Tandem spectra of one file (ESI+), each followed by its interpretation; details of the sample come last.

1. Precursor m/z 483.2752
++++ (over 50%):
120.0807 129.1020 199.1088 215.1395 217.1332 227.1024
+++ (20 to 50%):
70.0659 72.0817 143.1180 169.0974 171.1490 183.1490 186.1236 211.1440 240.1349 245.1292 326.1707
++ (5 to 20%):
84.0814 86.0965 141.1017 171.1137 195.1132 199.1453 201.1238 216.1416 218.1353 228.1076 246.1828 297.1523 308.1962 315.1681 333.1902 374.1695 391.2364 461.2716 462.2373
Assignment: Fragments with one fitting formula: 169.0974 C8H13N2O2+, 143.1180 C7H15N2O+, 120.0807 C8H10N+, 86.0965 C5H12N+, 84.0814 C5H10N+, 72.0817 C4H10N+, 70.0659 C4H8N+. Possible markers: 120.0807 (phenylalanine immonium), 70.0659 (proline immonium). RT = 245 s

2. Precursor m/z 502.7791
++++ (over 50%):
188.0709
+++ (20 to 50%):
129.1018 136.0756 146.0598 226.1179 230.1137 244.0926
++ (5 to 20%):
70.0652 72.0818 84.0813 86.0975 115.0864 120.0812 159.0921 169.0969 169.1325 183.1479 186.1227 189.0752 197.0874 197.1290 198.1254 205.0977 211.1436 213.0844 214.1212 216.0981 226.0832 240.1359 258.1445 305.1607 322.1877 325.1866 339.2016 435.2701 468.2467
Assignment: Fragments with one fitting formula: 159.0921 C10H11N2+, 120.0812 C8H10N+, 115.0864 C5H11N2O+, 84.0813 C5H10N+, 70.0652 C4H8N+. Possible markers: 159.0921 (tryptophan immonium), 120.0812 (phenylalanine immonium), 70.0652 (proline immonium). RT = 245 s

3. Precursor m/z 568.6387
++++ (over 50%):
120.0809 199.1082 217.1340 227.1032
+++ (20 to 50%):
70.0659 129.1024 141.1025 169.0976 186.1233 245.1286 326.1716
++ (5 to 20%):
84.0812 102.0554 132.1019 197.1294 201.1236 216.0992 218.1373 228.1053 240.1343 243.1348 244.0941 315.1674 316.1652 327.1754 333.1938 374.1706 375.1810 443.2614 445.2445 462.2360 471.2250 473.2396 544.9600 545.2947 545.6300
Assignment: Fragments with one fitting formula: 169.0976 C8H13N2O2+, 141.1025 C7H13N2O+, 129.1024 C6H13N2O+, 120.0809 C8H10N+, 102.0554 C4H8NO2+, 84.0812 C5H10N+, 70.0659 C4H8N+. Possible markers: 120.0809 (phenylalanine immonium), 70.0659 (proline immonium). RT = 246 s

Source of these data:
Source given for the study: food metagenome
Acquired on: maXis
Material: Cheese_cow_soft_bloomy
Extract: ethanol-water (19:1)
Setting: solid material, frozen
Method: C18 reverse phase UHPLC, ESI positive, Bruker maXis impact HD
Study: GFOP - Food - Beverage - Data set 1
MassIVE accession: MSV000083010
